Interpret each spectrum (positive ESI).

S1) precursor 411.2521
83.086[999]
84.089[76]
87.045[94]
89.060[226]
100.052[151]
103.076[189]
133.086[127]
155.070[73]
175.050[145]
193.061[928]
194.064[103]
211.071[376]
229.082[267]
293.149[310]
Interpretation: Fragments with one fitting formula: 103.076 C5H11O2+, 89.060 C4H9O2+, 87.045 C4H7O2+, 83.086 C6H11+. Retention 3.8 min.

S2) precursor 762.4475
83.050[73] = C5H7O+
87.045[133] = C4H7O2+
89.060[526] = C4H9O2+
111.044[193] = C6H7O2+
133.086[283]
137.060[112] = C8H9O2+
155.070[999]
156.076[84]
173.081[574]
199.096[99] = C10H15O4+
217.107[293] = C10H17O5+
261.133[343] = C12H21O6+
305.159[121] = C14H25O7+
762.446[91] = C34H68NO17+ precursor
Interpretation: Best ion formula, uncertain: C34H68NO17+. Another ion of the same compound would help confirm this. Confidence 0.58. Retention 3.8 min.

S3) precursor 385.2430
87.045[56] = C4H7O2+
89.060[897] = C4H9O2+
90.063[41]
103.076[999] = C5H11O2+
104.079[67]
133.086[447]
134.089[43]
147.101[238] = C7H15O3+
177.112[79] = C8H17O4+
Interpretation: [M+H]+ of C17H36O9; best candidate, uncertain: COCCOCCOCCOCCOCCOCCOCCOCCO. Likely class: Organooxygen compounds. Confidence 0.53. Retention 3.8 min.
Ranked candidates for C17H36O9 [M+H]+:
  53% COCCOCCOCCOCCOCCOCCOCCOCCO
  47% other

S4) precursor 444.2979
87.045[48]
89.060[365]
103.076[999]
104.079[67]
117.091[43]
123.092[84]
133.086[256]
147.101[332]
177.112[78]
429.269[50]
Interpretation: Best ion formula, uncertain: C20H44NO9+. What was isolated is the M+2 isotope of that ion. Confidence 0.52. Retention 3.8 min.

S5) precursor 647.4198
87.045[157]
87.081[200] = C5H11O+
89.060[889] = C4H9O2+
103.076[999] = C5H11O2+
117.091[144] = C6H13O2+
131.107[244] = C7H15O2+
133.086[323]
147.102[295] = C7H15O3+
155.070[250]
173.081[81]
177.115[92]
193.100[57]
217.110[83]
219.079[60]
Interpretation: Best ion formula, uncertain: C30H63O14+. Confidence 0.55. Retention 3.9 min.
Ranked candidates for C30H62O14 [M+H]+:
  8% CCCOCCOCCOCCOCCOCCOCCOCCOCCOCCOCCOCCOCCOCCOC
  4% COCCOCCOCCOCCOCCOCCOCCOCCOCCOCCOCCOCCOCCOC(C)C (in silico)
  88% other

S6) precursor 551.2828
111.045[8] = C6H7O2+
155.070[7]
273.096[19] = C12H17O7+
551.282[999] = C24H48KO11+ precursor
Interpretation: C24H48KO11+; most likely C24H48O11 as [M+K]+. No structure assigned. Another ion of the same compound would help confirm this. Confidence 0.85. Retention 3.9 min.

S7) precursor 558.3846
87.045[51] = C4H7O2+
89.060[139] = C4H9O2+
103.076[999] = C5H11O2+
104.079[46]
117.091[71] = C6H13O2+
133.086[86]
147.101[331] = C7H15O3+
155.070[51]
219.076[57]
558.384[540] = C26H56NO11+ precursor
Interpretation: C26H56NO11+; most likely C26H52O11 as [M+NH4]+. No structure assigned. Confidence 0.86. Retention 3.9 min.
Ranked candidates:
  8% COCCOCCOCCOCCOCCOCCOCCOCCOCCCCC(=O)OC(C)(C)C as [M+NH4]+ (in silico)
  7% CCCNCCOCCOCCOCCOCCOCCOCCOCCOCCOCCOCCOC as [M+H]+
  3% COCCOCCOCCOCCOCCOCCOCCOCCOC(C)C(=O)OC(C)CC(C)C as [M+NH4]+
  82% other

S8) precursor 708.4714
87.045[77]
87.081[270] = C5H11O+
89.060[788] = C4H9O2+
103.076[999] = C5H11O2+
104.080[50]
117.091[156] = C6H13O2+
131.107[390] = C7H15O2+
133.088[198]
147.101[347] = C7H15O3+
175.133[131] = C9H19O3+
177.112[71] = C8H17O4+
193.100[43]
219.080[55] = C16H11O+
708.473[174] = C32H70NO15+ precursor
Interpretation: C32H70NO15+; most likely C32H66O15 as [M+NH4]+. No structure assigned. Likely class: Organooxygen compounds. Confidence 0.73. Retention 3.9 min.

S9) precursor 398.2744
85.065[46] = C5H9O+
87.045[130] = C4H7O2+
89.060[208] = C4H9O2+
100.076[48]
103.076[999] = C5H11O2+
104.080[64]
117.091[45] = C6H13O2+
129.091[69] = C7H13O2+
133.086[101]
147.101[334] = C7H15O3+
398.274[91] = C18H40NO8+ precursor
Interpretation: [M+NH4]+ of C18H36O8; best candidate, uncertain: C=CCOCCOCCOCCOCCOCCOCCOCCOC. Likely class: Organooxygen compounds. Confidence 0.68. Retention 3.9 min.
Ranked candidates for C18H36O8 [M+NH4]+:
  68% C=CCOCCOCCOCCOCCOCCOCCOCCOC
  32% other

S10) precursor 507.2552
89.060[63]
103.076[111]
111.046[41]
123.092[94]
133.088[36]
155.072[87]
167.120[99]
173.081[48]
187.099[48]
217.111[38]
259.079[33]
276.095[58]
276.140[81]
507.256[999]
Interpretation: Ion formula C22H44KO10+; adduct and structure open. Another ion of the same compound would help confirm this. Retention 3.9 min.

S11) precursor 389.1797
83.050[87] = C5H7O+
89.060[143] = C4H9O2+
103.076[103] = C5H11O2+
111.044[161] = C6H7O2+
127.075[56] = C7H11O2+
129.055[46] = C6H9O3+
133.086[63]
149.023[280] = C8H5O3+
155.070[999]
156.074[100]
173.081[306]
217.107[175] = C10H17O5+
345.154[51] = C16H25O8+
389.180[327] = C18H29O9+ precursor
Interpretation: [M+H]+ of C18H28O9; best candidate, uncertain: 1,4,7,14,17-pentaoxacyclotricosane-8,13,18,23-tetrone, O=C1CCCCC(=O)OCCOC(=O)CCCCC(=O)OCCOCCO1. Confidence 0.65. Retention 3.9 min.
Ranked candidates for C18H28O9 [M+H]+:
  65% 1,4,7,14,17-pentaoxacyclotricosane-8,13,18,23-tetrone, O=C1CCCCC(=O)OCCOC(=O)CCCCC(=O)OCCOCCO1
  35% other

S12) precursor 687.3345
111.044[204] = C6H7O2+
149.071[314] = C8H9N2O+
155.070[999]
156.074[105]
173.081[376]
193.097[340] = C10H13N2O2+
213.105[88]
217.107[570] = C10H17O5+
259.107[349] = C14H15N2O3+
261.133[167] = C12H21O6+
365.170[243] = C18H25N2O6+
433.206[349] = C20H33O10+
434.209[99]
687.331[86] = C32H51N2O14+ precursor
Interpretation: Best ion formula, uncertain: C32H51N2O14+. Confidence 0.85. Retention 3.9 min.

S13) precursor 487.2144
87.045[8] = C4H7O2+
89.060[40] = C4H9O2+
103.076[124] = C5H11O2+
104.079[7]
117.091[7] = C6H13O2+
133.086[26]
147.101[42] = C7H15O3+
177.112[8] = C8H17O4+
399.161[5]
487.214[999] = C21H36NaO11+ precursor
Interpretation: C21H36NaO11+; most likely C21H36O11 as [M+Na]+. No structure assigned. Another ion of the same compound would help confirm this. Confidence 0.89. Retention 3.9 min.

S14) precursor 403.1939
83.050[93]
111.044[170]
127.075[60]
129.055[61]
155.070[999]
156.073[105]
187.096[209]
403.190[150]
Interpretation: Candidate ion formulas, none certain: C23H31O4S+ 0.32. Fragments with one fitting formula: 111.044 C6H7O2+, 83.050 C5H7O+. Retention 3.9 min.

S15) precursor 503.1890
87.045[38] = C4H7O2+
89.060[201] = C4H9O2+
100.076[31]
103.076[259] = C5H11O2+
133.086[139]
144.102[36]
147.101[85] = C7H15O3+
149.073[29] = C8H14K+
155.070[38]
177.114[30]
219.076[58]
270.085[81]
273.069[22] = C17H14KO+
503.187[999] = C21H36KO11+ precursor
Interpretation: C21H36KO11+; most likely C21H36O11 as [M+K]+. No structure assigned. Another ion of the same compound would help confirm this. Confidence 0.78. Retention 3.9 min.

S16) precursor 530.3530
87.045[86] = C4H7O2+
89.060[192] = C4H9O2+
103.076[999] = C5H11O2+
104.080[46]
117.091[65] = C6H13O2+
133.086[119]
147.101[266] = C7H15O3+
530.353[72] = C24H52NO11+ precursor
Interpretation: [M+NH4]+ of C24H48O11; best candidate, uncertain: C=CCOCCOCCOCCOCCOCCOCCOCCOCCOCCOCCOC. Likely class: Organooxygen compounds. Confidence 0.55. Retention 3.9 min.
Ranked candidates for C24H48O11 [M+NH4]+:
  55% C=CCOCCOCCOCCOCCOCCOCCOCCOCCOCCOCCOC
  3% C=COCCCOCCOCCOCCOCCOCCOCCOCCOCCOCCOC
  42% other

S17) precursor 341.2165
87.045[41] = C4H7O2+
89.060[682] = C4H9O2+
103.076[999] = C5H11O2+
104.079[66]
133.086[351]
147.101[240] = C7H15O3+
155.070[111]
177.112[54] = C8H17O4+
187.096[115] = C9H15O4+
Interpretation: [M+H]+ of C15H32O8; a weak lead is COCCOCCOCCOCCOCCOCCOCCO or something close to it. Likely class: Organooxygen compounds. Confidence 0.52. Retention 4.0 min.
Ranked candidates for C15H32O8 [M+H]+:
  49% COCCOCCOCCOCCOCCOCCOCCO
  51% other

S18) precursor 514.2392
89.060[124] = C4H9O2+
107.071[222] = C4H11O3+
111.044[180] = C6H7O2+
155.070[512]
173.081[378]
217.107[704] = C10H17O5+
218.110[92]
219.076[999] = C11H11N2O3+
220.079[138]
261.133[172] = C12H21O6+
268.083[356] = C12H14NO6+
281.113[346] = C13H17N2O5+
325.139[87] = C15H21N2O6+
497.212[224] = C23H33N2O10+
Interpretation: Best ion formula, uncertain: C23H36N3O10+. Confidence 0.53. Retention 4.0 min.

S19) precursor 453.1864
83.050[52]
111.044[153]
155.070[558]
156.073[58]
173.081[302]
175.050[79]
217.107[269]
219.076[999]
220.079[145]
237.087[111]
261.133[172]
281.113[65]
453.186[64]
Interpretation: Candidate ion formulas, none certain: C21H29N2O9+ 0.80. If right, neutral C21H28N2O9, [M+H]+. Under C21H29N2O9+: peaks explained: 281.113 C13H17N2O5+, 261.133 C12H21O6+, 237.087 C11H13N2O4+, 219.076 C11H11N2O3+, 217.107 C10H17O5+, 175.050 C9H7N2O2+, 111.044 C6H7O2+, 83.050 C5H7O+. Retention 4.0 min.

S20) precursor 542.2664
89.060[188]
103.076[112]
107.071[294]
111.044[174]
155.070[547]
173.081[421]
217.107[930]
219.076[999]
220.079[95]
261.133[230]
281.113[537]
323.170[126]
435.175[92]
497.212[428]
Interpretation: Fragments with one fitting formula: 107.071 C4H11O3+, 103.076 C5H11O2+, 89.060 C4H9O2+. Retention 4.0 min.

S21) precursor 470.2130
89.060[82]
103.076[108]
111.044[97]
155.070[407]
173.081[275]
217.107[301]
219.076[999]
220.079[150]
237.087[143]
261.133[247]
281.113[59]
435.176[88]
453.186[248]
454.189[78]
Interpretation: Candidate ion formulas, none certain: C21H32N3O9+ 0.89. Under C21H32N3O9+: assigned ions: 453.186 C21H29N2O9+, 435.176 C21H27N2O8+, 281.113 C13H17N2O5+, 237.087 C11H13N2O4+, 219.076 C11H11N2O3+, 217.107 C10H17O5+, 111.044 C6H7O2+, 103.076 C5H11O2+, 89.060 C4H9O2+. Neutral losses: NH3 to 453.186. Retention 4.0 min.

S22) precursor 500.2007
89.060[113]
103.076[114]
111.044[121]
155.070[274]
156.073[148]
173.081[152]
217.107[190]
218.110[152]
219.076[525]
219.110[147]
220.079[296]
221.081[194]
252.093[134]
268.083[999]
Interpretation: Fragments with one fitting formula: 103.076 C5H11O2+, 89.060 C4H9O2+. Retention 4.0 min.

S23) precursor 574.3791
87.045[79] = C4H7O2+
89.060[200] = C4H9O2+
103.076[999] = C5H11O2+
104.079[54]
117.091[76] = C6H13O2+
133.086[105]
147.101[285] = C7H15O3+
574.378[98] = C26H56NO12+ precursor
Interpretation: [M+NH4]+ of C26H52O12; best candidate, uncertain: C=CCOCCOCCOCCOCCOCCOCCOCCOCCOCCOCCOCCOC. Likely class: Organooxygen compounds. Confidence 0.50. Retention 4.0 min.
Ranked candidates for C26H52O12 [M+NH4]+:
  50% C=CCOCCOCCOCCOCCOCCOCCOCCOCCOCCOCCOCCOC
  6% COCCOCCOCCOCCOCCOCCOCCOCCOCCOCCOC1CCCCO1
  5% COCCOCCOCCOCCOCCOCCOCCOCCOCCOCCC(=O)OC(C)(C)C
  39% other

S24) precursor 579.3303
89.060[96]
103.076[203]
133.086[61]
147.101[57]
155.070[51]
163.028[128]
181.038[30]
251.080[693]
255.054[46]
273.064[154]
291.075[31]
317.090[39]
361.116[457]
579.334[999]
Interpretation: Fragments with one fitting formula: 103.076 C5H11O2+, 89.060 C4H9O2+. Retention 4.0 min.

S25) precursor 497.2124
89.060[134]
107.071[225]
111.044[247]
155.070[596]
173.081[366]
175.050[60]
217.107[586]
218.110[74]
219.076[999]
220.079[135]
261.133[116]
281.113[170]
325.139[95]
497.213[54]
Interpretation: Probably not a sample metabolite as such: magnesium adduct ion, MgC17H37N4O9S+. Confidence 0.82. Retention 4.0 min.

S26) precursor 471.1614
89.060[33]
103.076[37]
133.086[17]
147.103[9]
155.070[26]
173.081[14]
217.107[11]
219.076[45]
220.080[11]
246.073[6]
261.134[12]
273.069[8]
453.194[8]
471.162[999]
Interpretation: Fragments with one fitting formula: 103.076 C5H11O2+, 89.060 C4H9O2+. Retention 4.0 min.

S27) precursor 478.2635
83.050[45] = C5H7O+
111.044[131] = C6H7O2+
155.070[999]
173.081[224]
217.107[164] = C10H17O5+
389.180[117] = C18H29O9+
433.206[904] = C20H33O10+
478.264[47] = C22H40NO10+ precursor
Interpretation: Best ion formula, uncertain: C22H40NO10+. Another ion of the same compound would help confirm this. Confidence 0.74. Retention 4.0 min.

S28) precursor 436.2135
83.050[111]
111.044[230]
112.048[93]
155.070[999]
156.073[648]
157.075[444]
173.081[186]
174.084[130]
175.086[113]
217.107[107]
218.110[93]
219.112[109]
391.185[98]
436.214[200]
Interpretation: Probably not a sample metabolite as such: magnesium adduct ion, MgC16H34N3O9+. Confidence 0.76. Retention 4.0 min.

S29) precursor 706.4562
87.045[98] = C4H7O2+
89.060[292] = C4H9O2+
103.076[999] = C5H11O2+
104.079[60]
117.091[100] = C6H13O2+
133.086[131]
147.101[250] = C7H15O3+
706.457[77] = C32H68NO15+ precursor
Interpretation: Best ion formula, uncertain: C32H68NO15+. Confidence 0.78. Retention 4.0 min.
Ranked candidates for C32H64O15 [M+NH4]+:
  30% C=CCOCCOCCOCCOCCOCCOCCOCCOCCOCCOCCOCCOCCOCCOCCOC
  3% COCCOCCOCCOCCOCCOCCOCCOCCOCCOCCOCCOCCOCCOC1CCCCO1 (in silico)
  3% C=C(C)OCCOCCOCCOCCOCCOCCOCCOCCOCCOCCOCCOCCOCCOCCOC (in silico)
  64% other

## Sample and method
Sample origin: Homo sapiens
MS platform: Q Exactive
Study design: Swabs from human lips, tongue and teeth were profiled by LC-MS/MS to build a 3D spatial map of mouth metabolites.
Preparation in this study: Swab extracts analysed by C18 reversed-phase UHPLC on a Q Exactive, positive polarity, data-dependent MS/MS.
Method: C18 RP-UHPLC, Q Exactive, positive mode
Material: mouth swab
Dataset: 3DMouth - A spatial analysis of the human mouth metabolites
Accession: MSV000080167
